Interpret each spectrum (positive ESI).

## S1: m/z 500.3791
dominant (above 50% of base peak): 59.0497 [C3H7O+]
major (15-50%): 117.0911 [C6H13O2+], 142.0266 [C6H6O4+•], 175.1332 [C9H19O3+]
minor (4-15%): 57.0341 [C3H5O+], 233.1749 [C12H25O4+]
Result: Likely PPG (8), CC(O)COC(C)COC(C)COC(C)COC(C)COC(C)COC(C)COC(C)CO (C24H50O9, [M+NH4]+). Estimated probability 0.71. tR 238 s.
Chance of each structure for C24H50O9 [M+NH4]+: PPG (8), CC(O)COC(C)COC(C)COC(C)COC(C)COC(C)COC(C)COC(C)CO: 0.71; CC(O)COC(C)COC(C)COC(C)COCC(C)OCC(C)OCC(C)OCC(C)O: 0.06; something else: 0.23

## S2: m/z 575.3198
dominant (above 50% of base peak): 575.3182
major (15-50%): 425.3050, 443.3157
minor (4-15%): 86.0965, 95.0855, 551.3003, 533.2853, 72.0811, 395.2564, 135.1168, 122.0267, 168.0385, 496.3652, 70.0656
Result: Mass differences fit C6H12O6 to 395.2564. Low-mass fragments fit 135.1168 C10H15+, 95.0855 C7H11+, 86.0965 C5H12N+, 72.0811 C4H10N+, 70.0656 C4H8N+. tR 240 s.

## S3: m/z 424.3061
dominant (above 50% of base peak): 353.2480 [C24H33O2+ (H9NO3 lost)], 371.2585 [C24H35O3+ (2 H2O + NH3 lost)]
major (15-50%): 335.2370 [C24H31O+ (H11NO4 lost)], 354.2511, 389.2697 [C24H37O4+ (H2O + NH3 lost)], 271.1689, 372.2615
minor (4-15%): 317.2266, 194.1180 [C11H16NO2+], 95.0857 [C7H11+], 336.2401, 245.1541, 145.1013 [C11H13+], 107.0856 [C8H11+]
Result: Likely CC(CCC(=O)O)C1CCC2C3C(=O)C(O)C4CC(O)CCC4(C)C3CCC12C or a close isomer (C24H38O5, [M+NH4]+). Estimated probability 0.71. tR 240 s.
Chance of each structure for C24H38O5 [M+NH4]+: CC(CCC(=O)O)C1CCC2C3C(=O)C(O)C4CC(O)CCC4(C)C3CCC12C: 0.14; something else: 0.86

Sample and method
Organism: Mus musculus
Acquired on: Q Exactive
Preparation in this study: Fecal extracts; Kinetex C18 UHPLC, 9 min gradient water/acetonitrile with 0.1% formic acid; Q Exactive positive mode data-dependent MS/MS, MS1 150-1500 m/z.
Strain: C57BL/6N
Method: C18 UHPLC, Q Exactive, positive mode
Material: feces
Study: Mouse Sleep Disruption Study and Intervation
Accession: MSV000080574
